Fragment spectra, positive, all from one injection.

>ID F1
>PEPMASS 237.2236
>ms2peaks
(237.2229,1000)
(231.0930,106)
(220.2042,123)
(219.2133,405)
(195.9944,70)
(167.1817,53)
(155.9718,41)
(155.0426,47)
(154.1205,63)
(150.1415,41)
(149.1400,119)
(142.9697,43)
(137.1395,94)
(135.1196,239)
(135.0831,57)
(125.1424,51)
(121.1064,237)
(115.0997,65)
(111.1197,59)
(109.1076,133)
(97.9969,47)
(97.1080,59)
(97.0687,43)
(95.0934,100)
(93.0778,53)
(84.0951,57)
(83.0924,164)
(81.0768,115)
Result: Ion formula probably C16H29O+. A better scan would help confirm this. RT 340 s.

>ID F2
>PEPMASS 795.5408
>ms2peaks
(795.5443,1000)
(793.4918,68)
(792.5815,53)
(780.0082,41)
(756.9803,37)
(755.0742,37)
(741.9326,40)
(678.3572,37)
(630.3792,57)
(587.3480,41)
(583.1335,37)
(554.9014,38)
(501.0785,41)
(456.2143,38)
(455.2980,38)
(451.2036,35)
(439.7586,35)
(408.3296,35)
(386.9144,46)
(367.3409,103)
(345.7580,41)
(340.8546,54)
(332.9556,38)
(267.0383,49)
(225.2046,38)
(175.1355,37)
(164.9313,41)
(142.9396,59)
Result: Ion formula probably C39H80NaO14+. This ion alone may not settle the call. RT 343 s.

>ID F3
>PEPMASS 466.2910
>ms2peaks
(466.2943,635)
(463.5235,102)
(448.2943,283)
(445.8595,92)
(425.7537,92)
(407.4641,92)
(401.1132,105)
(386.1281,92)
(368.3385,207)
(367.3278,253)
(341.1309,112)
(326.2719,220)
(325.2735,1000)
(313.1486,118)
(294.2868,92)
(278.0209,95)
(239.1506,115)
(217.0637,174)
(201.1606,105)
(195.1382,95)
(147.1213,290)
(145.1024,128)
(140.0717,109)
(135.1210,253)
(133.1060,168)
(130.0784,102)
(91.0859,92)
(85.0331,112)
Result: Ion formula C22H45NO7P+; adduct and structure open. A better scan would help confirm this. RT 345 s.

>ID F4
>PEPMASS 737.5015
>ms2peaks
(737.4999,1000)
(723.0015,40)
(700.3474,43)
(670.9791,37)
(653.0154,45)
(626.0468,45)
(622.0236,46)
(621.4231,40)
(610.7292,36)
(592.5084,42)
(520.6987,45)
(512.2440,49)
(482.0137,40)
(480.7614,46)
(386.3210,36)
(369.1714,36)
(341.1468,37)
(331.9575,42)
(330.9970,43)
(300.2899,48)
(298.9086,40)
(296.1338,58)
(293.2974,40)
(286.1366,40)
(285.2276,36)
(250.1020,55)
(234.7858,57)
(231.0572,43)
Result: Ion formula probably C36H74NaO13+. This ion alone may not settle the call. RT 324 s.

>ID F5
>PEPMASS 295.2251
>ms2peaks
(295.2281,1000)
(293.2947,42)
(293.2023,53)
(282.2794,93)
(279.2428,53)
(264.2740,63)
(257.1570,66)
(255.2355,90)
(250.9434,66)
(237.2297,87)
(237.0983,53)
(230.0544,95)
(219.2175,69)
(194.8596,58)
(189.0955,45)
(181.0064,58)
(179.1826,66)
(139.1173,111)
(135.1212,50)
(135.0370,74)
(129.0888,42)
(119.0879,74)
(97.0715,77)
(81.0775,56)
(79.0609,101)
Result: Ion formula probably C18H31O3+. A better scan would help confirm this. RT 341 s.

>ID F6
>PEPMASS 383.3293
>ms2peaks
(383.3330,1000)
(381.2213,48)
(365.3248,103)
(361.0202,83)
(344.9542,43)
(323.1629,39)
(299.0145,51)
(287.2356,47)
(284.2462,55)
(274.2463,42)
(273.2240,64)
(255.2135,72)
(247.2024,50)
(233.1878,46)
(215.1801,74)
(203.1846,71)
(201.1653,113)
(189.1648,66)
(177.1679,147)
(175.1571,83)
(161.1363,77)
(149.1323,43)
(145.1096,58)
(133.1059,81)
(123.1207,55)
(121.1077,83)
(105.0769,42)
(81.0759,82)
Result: Ion formula C27H43O+; adduct and structure open. A better scan would help confirm this. RT 319 s.

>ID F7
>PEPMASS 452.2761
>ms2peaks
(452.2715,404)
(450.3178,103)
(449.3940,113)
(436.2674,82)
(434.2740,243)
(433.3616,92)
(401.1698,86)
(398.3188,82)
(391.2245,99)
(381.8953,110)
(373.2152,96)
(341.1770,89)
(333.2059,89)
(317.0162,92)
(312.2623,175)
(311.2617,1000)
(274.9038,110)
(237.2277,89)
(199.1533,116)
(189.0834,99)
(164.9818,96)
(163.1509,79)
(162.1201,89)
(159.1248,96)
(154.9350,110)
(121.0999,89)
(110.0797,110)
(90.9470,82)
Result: Ion formula probably C21H43NO7P+. Some main peaks are unassigned, so the spectrum may be mixed. RT 328 s.

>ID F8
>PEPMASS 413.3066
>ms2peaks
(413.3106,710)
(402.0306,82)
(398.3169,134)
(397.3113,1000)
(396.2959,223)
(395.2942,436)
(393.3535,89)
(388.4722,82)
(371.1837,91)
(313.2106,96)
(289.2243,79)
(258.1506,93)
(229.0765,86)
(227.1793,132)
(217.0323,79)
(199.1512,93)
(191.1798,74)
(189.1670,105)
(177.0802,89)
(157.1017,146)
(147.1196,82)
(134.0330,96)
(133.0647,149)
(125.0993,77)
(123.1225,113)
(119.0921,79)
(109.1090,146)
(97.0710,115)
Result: Mass differences fit H2O to 395.2942. By mass alone: 157.1017 C12H13+. No formula scored well. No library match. RT 321 s.

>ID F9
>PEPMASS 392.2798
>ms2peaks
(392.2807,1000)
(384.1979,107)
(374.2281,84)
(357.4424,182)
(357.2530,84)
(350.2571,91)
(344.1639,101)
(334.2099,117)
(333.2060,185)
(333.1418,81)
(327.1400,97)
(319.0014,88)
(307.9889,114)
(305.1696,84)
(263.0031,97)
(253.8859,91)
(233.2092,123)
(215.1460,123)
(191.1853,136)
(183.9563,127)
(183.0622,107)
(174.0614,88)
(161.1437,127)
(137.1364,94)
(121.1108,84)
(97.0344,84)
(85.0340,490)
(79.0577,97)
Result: Ion formula probably C23H38NO4+. A better scan would help confirm this. Some main peaks are unassigned, so the spectrum may be mixed. RT 314 s.

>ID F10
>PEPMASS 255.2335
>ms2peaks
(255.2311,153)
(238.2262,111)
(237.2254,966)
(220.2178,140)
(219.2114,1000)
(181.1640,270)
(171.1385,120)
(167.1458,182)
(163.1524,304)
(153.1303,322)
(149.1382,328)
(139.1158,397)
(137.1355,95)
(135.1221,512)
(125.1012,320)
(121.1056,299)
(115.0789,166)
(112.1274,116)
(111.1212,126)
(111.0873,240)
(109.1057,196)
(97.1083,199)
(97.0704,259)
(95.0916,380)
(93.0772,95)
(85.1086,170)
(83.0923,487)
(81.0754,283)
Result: Ion formula probably C16H31O2+. Some main peaks are unassigned, so the spectrum may be mixed. RT 341 s.

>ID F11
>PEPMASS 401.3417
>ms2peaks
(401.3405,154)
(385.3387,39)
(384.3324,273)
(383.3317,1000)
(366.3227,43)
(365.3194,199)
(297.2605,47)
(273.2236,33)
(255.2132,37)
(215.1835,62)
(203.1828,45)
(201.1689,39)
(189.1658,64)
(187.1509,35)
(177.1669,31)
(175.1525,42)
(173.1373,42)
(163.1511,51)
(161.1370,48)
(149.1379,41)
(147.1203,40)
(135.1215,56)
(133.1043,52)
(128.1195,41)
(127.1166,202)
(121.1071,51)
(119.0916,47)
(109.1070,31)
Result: Likely formula C27H44O2 ([M+H]+, ion C27H45O2+). Likely class: Steroids and steroid derivatives. RT 317 s.
Annotated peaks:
  401.3405 precursor
  383.3317 C27H43O+ (loss of H2O)
  365.3194 C27H41+ (loss of 2 H2O)
Structure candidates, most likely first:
  alfacalcidol, C=C1C(=CC=C2CCCC3(C)C2CCC3C(C)CCCC(C)C)CC(O)CC1O as [M+H]+, p=0.25
  cholesta-5,7-dien-3beta,25-diol, CC(CCCC(C)(C)O)C1CCC2C3=CC=C4CC(O)CCC4(C)C3CCC21C as [M+H]+, p=0.13
  3beta-hydroxy-5-cholesten-26-al, CC(C=O)CCCC(C)C1CCC2C3CC=C4CC(O)CCC4(C)C3CCC12C as [M+H]+, p=0.09
  25-epoxycholesterol, CC(CCC1OC1(C)C)C1CCC2C3CC=C4CC(O)CCC4(C)C3CCC12C as [M+H]+, p=0.09
  7alpha,25-dihydroxycholesterol, CC(CCCC(C)(C)O)C1CCC2C3C(O)C=C4CC(O)CCC4(C)C3CCC12C as [M+H-H2O]+, p=0.08
  something else, p=0.36

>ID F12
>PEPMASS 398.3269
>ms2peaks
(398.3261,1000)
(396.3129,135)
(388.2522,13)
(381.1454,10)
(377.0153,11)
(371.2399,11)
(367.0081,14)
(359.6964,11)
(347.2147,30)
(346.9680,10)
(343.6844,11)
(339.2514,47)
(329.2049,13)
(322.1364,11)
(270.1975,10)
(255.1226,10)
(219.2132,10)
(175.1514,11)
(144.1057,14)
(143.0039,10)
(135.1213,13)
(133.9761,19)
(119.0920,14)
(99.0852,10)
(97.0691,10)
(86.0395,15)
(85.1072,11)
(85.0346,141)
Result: Ion formula probably C23H44NO4+. A better scan would help confirm this. RT 344 s.

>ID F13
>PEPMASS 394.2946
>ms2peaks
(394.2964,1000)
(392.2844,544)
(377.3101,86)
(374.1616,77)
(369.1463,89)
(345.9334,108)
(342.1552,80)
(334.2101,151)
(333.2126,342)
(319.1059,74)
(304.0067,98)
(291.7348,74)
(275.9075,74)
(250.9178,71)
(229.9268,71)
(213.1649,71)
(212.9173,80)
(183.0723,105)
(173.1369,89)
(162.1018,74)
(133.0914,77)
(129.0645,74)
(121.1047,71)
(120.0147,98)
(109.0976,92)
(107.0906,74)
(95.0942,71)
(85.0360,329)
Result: Ion formula probably C23H40NO4+. A better scan would help confirm this. RT 313 s.

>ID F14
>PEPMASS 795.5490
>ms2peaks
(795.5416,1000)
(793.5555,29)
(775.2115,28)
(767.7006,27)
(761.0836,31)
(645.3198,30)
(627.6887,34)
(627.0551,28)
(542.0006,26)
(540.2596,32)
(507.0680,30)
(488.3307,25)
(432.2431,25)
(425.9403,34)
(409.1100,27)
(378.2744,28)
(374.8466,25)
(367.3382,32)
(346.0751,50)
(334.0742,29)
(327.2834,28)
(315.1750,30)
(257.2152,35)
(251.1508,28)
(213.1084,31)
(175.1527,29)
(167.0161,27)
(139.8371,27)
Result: Ion formula probably C39H80NaO14+. This ion alone may not settle the call. RT 342 s.

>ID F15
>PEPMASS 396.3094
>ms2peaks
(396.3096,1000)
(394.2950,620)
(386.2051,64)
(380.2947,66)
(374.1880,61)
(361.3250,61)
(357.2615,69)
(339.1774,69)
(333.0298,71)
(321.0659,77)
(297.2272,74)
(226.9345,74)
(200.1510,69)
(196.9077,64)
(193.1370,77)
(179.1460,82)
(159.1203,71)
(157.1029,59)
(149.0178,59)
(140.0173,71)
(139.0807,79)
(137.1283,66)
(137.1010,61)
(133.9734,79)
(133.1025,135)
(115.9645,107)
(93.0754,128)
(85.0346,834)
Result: Ion formula probably C23H42NO4+. A better scan would help confirm this. RT 321 s.

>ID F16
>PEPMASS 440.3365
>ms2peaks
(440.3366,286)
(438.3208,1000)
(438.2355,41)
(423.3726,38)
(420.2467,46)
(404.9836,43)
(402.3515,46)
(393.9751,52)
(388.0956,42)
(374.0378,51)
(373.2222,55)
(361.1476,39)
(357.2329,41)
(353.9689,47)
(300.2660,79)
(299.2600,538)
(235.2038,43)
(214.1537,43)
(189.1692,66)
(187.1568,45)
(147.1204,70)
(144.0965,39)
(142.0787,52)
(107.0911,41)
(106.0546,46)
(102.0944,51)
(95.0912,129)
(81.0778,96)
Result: Ion formula probably C25H46NO5+. RT 321 s.

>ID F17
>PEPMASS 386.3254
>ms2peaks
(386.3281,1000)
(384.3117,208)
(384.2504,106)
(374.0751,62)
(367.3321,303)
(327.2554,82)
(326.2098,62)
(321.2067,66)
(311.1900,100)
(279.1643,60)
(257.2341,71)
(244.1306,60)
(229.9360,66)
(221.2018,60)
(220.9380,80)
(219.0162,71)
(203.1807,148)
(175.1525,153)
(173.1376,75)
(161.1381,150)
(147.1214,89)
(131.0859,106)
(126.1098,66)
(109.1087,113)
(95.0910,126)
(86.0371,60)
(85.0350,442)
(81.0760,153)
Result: Ion formula probably C22H44NO4+. A better scan would help confirm this. RT 343 s.

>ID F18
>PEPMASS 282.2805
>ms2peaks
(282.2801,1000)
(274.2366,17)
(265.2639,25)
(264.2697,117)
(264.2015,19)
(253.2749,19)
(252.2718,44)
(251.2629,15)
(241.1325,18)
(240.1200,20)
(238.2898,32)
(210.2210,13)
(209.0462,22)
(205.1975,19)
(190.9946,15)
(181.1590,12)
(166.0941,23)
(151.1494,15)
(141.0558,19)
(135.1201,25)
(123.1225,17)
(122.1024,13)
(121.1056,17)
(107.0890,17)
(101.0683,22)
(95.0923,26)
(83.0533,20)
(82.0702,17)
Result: Ion formula probably C18H36NO+. RT 325 s.

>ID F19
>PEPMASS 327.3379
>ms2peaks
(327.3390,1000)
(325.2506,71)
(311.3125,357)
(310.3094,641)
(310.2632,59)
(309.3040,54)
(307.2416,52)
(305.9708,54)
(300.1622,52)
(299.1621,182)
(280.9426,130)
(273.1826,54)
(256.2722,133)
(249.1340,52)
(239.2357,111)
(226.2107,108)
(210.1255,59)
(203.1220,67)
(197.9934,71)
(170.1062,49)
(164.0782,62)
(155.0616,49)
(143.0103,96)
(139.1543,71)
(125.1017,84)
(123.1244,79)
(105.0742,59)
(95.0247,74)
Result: Ion formula probably C20H43N2O+. RT 343 s.

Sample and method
Organism: Homo sapiens
Instrument: impact
Sample metadata: extract: ethanol-water (9:1); clinical group: healthy; time: day 14; method: C18 reverse phase, ESI positive, Maxis Impact HD; material: feces
Project: Malawi Legume Study
